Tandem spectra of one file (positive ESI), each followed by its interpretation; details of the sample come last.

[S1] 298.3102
mz:55.0549 int:86 [C4H7+]
mz:57.0688 int:731
mz:58.0651 int:999 [C3H8N+]
mz:59.0496 int:229 [C3H7O+]
mz:72.0809 int:263 [C4H10N+]
mz:81.0692 int:117 [C6H9+]
mz:84.0810 int:467 [C5H10N+]
mz:84.9364 int:82
mz:85.0837 int:158
mz:118.8692 int:23
mz:131.0843 int:91
mz:133.0736 int:100
mz:141.0696 int:212
mz:144.9241 int:95
mz:148.1115 int:234
mz:158.0974 int:137
mz:158.8840 int:46
mz:166.9192 int:18
mz:182.1068 int:80
mz:201.1131 int:169
mz:207.0778 int:57
mz:210.0869 int:81
mz:236.9683 int:65
mz:243.1392 int:126
C19H40NO+; most likely C19H39NO as [M+H]+. No structure assigned. Confidence 0.75. RT 347 s.
Ranked candidates for C19H39NO [M+H]+: 0.10 Tridemorph, CCCCCCCCCCCCCN1CC(C)OC(C)C1; 0.90 other

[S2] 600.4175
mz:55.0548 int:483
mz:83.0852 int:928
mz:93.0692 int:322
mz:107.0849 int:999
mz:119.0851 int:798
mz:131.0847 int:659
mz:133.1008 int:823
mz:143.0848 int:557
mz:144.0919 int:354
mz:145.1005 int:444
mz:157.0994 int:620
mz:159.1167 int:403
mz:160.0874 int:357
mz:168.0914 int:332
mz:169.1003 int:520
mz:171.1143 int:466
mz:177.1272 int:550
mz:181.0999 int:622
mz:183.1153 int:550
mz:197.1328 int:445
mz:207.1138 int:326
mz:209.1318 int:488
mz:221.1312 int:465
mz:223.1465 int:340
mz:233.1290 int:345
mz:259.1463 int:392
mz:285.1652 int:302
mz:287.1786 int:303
Fragments with one fitting formula: 169.1003 C13H13+, 159.1167 C12H15+, 145.1005 C11H13+, 143.0848 C11H11+, 133.1008 C10H13+, 131.0847 C10H11+, 119.0851 C9H11+, 107.0849 C8H11+, 93.0692 C7H9+, 83.0852 C6H11+, 55.0548 C4H7+. No formula scored well. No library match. RT 346 s.

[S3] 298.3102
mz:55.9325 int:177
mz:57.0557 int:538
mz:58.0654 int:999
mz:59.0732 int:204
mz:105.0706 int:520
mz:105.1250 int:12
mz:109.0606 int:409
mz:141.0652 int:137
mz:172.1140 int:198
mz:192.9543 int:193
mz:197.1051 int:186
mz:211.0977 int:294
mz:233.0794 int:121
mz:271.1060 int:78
C19H40NO+; most likely C19H39NO as [M+H]+. No structure assigned. Much of the strong signal is not assigned to this ion. RT 346 s.

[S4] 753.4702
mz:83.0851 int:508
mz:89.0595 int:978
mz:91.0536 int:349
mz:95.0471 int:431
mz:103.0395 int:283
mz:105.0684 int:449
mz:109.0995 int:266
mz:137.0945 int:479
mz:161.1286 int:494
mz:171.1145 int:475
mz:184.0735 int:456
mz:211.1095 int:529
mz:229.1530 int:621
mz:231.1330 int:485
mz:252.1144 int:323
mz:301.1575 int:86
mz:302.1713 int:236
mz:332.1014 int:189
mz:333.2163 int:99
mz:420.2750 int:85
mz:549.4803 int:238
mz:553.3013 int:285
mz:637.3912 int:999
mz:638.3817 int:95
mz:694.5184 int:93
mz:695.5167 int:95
Fragments with one fitting formula: 103.0395 C4H7O3+, 91.0536 C7H7+, 89.0595 C4H9O2+, 83.0851 C6H11+. Often a marker: 91.0536 (benzyl or tropylium), 89.0595 (polyethylene glycol unit); isomers are possible. No formula scored well. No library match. RT 345 s.

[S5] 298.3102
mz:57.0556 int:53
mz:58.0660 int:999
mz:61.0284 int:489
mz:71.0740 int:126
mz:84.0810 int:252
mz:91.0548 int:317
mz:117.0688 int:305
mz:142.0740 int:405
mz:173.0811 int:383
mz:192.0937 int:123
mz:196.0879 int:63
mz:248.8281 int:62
C19H40NO+; most likely C19H39NO as [M+H]+. No structure assigned. RT 344 s.

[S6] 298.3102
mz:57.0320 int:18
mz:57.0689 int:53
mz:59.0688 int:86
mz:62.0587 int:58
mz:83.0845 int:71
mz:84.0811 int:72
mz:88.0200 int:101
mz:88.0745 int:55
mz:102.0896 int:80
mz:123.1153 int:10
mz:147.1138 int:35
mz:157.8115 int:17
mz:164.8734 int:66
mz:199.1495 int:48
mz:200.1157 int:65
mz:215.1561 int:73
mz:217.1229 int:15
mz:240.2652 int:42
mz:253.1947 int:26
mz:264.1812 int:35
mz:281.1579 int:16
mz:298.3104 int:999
Tentative composition C19H40NO+. RT 348 s.

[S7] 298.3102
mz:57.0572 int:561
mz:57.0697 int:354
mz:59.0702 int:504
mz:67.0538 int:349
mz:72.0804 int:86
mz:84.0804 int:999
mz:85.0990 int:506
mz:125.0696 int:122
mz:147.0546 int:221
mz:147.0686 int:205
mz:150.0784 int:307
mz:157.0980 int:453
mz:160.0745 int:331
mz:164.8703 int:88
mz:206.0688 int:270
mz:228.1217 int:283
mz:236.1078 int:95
C19H40NO+; most likely C19H39NO as [M+H]+. No structure assigned. RT 348 s.

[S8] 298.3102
mz:55.0531 int:122
mz:55.9347 int:53
mz:57.0696 int:999 [C4H9+]
mz:58.0657 int:911 [C3H8N+]
mz:59.0627 int:273
mz:59.0864 int:12
mz:70.0677 int:30
mz:84.0795 int:637
mz:85.1004 int:108 [C6H13+]
mz:93.0705 int:69 [C7H9+]
mz:102.0918 int:180 [C5H12NO+]
mz:118.0742 int:53
mz:121.0995 int:81
mz:131.0589 int:95
mz:131.0792 int:226
mz:131.1027 int:21
mz:136.1028 int:101
mz:145.0997 int:227
mz:155.0832 int:41
mz:159.1213 int:48
mz:162.1284 int:69
mz:163.0381 int:277
mz:218.8203 int:128
mz:257.1296 int:81
C19H40NO+; most likely C19H39NO as [M+H]+. No structure assigned. Confidence 0.81. RT 345 s.

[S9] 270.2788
mz:51.9415 int:46
mz:57.0345 int:74
mz:58.0648 int:999 [C3H8N+]
mz:59.0679 int:129
mz:67.0415 int:297
mz:72.0803 int:448 [C4H10N+]
mz:84.0805 int:506 [C5H10N+]
mz:91.0530 int:249
mz:105.0683 int:217
mz:111.0056 int:122
mz:119.0849 int:36
mz:121.0769 int:77
mz:127.8878 int:28
mz:134.0598 int:27
mz:159.1051 int:89
mz:160.0342 int:134
mz:173.1046 int:41
mz:186.0956 int:28
mz:208.8963 int:76
mz:213.1217 int:172
mz:213.2439 int:147
mz:215.1393 int:54
mz:229.1249 int:64
Tentative composition C17H36NO+. Confidence 0.79. RT 347 s.

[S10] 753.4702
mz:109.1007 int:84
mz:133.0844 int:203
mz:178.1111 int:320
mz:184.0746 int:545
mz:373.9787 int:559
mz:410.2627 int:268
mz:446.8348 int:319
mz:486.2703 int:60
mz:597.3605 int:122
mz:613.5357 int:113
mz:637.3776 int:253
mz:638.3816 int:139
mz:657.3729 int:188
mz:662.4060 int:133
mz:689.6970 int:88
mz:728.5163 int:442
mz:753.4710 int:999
Precursor loses C3H9NO2 to 662.4060. Fragments with one fitting formula: 109.1007 C8H13+. No formula scored well. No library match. RT 344 s.

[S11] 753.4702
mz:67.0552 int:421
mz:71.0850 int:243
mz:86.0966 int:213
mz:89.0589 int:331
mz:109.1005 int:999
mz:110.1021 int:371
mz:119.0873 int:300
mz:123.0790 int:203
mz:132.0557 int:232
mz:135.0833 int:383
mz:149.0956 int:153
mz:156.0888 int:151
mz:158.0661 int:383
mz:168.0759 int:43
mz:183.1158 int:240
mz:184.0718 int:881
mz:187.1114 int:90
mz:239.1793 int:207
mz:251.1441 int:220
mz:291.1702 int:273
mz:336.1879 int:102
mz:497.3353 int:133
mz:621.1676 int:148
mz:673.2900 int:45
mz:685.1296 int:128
Fragments with one fitting formula: 109.1005 C8H13+, 89.0589 C4H9O2+, 86.0966 C5H12N+, 71.0850 C5H11+. Often a marker: 89.0589 (polyethylene glycol unit); isomers are possible. No formula scored well. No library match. RT 345 s.

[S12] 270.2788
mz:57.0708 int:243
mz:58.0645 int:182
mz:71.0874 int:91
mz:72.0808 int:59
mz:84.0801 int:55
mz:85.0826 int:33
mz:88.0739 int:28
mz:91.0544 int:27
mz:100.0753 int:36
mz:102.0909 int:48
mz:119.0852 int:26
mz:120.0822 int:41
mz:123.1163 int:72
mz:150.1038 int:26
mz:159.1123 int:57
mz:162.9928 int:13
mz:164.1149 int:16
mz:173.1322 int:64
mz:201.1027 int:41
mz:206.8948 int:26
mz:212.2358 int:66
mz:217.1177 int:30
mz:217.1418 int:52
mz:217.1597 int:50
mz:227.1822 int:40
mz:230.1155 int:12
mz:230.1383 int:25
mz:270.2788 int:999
C17H36NO+; most likely C17H35NO as [M+H]+. No structure assigned. RT 346 s.

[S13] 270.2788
mz:54.0344 int:221 [C3H4N+]
mz:56.0494 int:149 [C3H6N+]
mz:57.0688 int:365
mz:58.0657 int:999 [C3H8N+]
mz:66.0346 int:174
mz:72.0894 int:261
mz:84.0805 int:392 [C5H10N+]
mz:91.0525 int:60
mz:145.0596 int:165
mz:145.0984 int:198
mz:194.0725 int:91
mz:211.0911 int:158
mz:226.0827 int:247
Tentative composition C17H36NO+. Confidence 0.75. RT 345 s.

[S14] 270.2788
mz:57.0695 int:644 [C4H9+]
mz:58.0653 int:845 [C3H8N+]
mz:60.0574 int:121
mz:70.0646 int:384 [C4H8N+]
mz:71.0860 int:148 [C5H11+]
mz:72.0815 int:614 [C4H10N+]
mz:84.0805 int:999 [C5H10N+]
mz:86.0583 int:96
mz:95.0603 int:342
mz:143.0829 int:41
mz:144.0538 int:50
mz:145.1015 int:85
mz:148.0749 int:309
mz:158.0574 int:86
mz:162.9095 int:137
mz:163.8822 int:108
mz:188.0967 int:54
mz:201.1124 int:33
mz:202.0981 int:198
mz:202.1325 int:116
mz:227.1252 int:382
mz:228.0988 int:275
mz:258.1167 int:45
Tentative composition C17H36NO+. Confidence 0.81. RT 347 s.

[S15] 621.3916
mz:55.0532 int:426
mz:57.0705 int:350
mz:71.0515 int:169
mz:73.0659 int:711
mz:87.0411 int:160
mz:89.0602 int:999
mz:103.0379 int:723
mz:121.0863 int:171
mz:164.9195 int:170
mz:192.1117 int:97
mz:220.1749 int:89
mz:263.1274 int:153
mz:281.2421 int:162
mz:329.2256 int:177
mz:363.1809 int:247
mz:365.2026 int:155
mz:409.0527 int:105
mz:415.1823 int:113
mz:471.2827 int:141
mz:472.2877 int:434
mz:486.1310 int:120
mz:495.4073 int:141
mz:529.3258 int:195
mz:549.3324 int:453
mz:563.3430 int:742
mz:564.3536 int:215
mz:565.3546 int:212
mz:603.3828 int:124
Precursor loses H2O to 603.3828. Fragments with one fitting formula: 121.0863 C5H13O3+, 89.0602 C4H9O2+, 57.0705 C4H9+. Often a marker: 89.0602 (polyethylene glycol unit); isomers are possible. No formula scored well. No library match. RT 346 s.

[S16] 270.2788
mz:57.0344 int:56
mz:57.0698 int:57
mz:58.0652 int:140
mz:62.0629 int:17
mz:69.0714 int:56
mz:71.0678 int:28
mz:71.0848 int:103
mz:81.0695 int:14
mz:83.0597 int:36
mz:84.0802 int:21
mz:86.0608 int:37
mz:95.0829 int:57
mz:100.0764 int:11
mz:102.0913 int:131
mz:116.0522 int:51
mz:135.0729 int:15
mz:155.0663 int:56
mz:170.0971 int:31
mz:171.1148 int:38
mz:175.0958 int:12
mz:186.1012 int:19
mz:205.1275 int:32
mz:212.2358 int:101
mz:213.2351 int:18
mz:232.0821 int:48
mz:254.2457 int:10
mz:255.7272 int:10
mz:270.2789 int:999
C17H36NO+; most likely C17H35NO as [M+H]+. No structure assigned. RT 347 s.

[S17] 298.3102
mz:55.0170 int:399 [C3H3O+]
mz:57.0709 int:305
mz:58.0654 int:943 [C3H8N+]
mz:79.0541 int:999 [C6H7+]
mz:84.0812 int:459 [C5H10N+]
mz:120.8848 int:187
mz:133.0998 int:506
mz:146.0961 int:495
mz:172.0887 int:225
mz:180.9924 int:120
mz:222.1502 int:30
mz:272.1671 int:96
C19H40NO+; most likely C19H39NO as [M+H]+. No structure assigned. Confidence 0.79. RT 347 s.
Ranked candidates for C19H39NO [M+H]+: 0.30 Tridemorph, CCCCCCCCCCCCCN1CC(C)OC(C)C1; 0.70 other

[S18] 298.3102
mz:57.0581 int:262
mz:57.0693 int:999 [C4H9+]
mz:58.0652 int:829 [C3H8N+]
mz:67.0280 int:197
mz:71.0721 int:143
mz:72.0802 int:59 [C4H10N+]
mz:79.0535 int:196 [C6H7+]
mz:84.0806 int:547 [C5H10N+]
mz:85.0522 int:263
mz:117.0713 int:137
mz:120.0881 int:63
mz:133.1023 int:97
mz:145.0982 int:235
mz:150.0238 int:82
mz:155.0830 int:166
mz:159.1177 int:71
mz:169.1011 int:138
mz:200.0822 int:118
mz:222.1393 int:32
mz:227.1289 int:125
C19H40NO+; most likely C19H39NO as [M+H]+. No structure assigned. Confidence 0.81. RT 344 s.
Ranked candidates for C19H39NO [M+H]+: 0.11 Tridemorph, CCCCCCCCCCCCCN1CC(C)OC(C)C1; 0.89 other

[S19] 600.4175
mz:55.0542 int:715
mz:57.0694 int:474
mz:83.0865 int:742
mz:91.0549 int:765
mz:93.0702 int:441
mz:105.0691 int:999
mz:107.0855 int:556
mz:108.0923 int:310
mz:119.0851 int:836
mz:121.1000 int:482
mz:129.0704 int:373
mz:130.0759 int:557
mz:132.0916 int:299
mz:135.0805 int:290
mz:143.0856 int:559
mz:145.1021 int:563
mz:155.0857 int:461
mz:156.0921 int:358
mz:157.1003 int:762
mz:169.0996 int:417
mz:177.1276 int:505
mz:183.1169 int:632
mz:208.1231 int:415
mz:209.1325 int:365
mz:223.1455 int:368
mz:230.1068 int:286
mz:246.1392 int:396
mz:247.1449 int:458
Fragments with one fitting formula: 157.1003 C12H13+, 155.0857 C12H11+, 143.0856 C11H11+, 135.0805 C9H11O+, 129.0704 C10H9+, 119.0851 C9H11+, 107.0855 C8H11+, 105.0691 C8H9+, 93.0702 C7H9+, 91.0549 C7H7+, 57.0694 C4H9+, 55.0542 C4H7+. Often a marker: 91.0549 (benzyl or tropylium); isomers are possible. Formula candidates: C36H59NO4P+ (score 0.14, explains 85%). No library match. RT 346 s.

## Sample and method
Sample origin: Tunicata
MS platform: 6545 Q-TOF LC/MS
Preparation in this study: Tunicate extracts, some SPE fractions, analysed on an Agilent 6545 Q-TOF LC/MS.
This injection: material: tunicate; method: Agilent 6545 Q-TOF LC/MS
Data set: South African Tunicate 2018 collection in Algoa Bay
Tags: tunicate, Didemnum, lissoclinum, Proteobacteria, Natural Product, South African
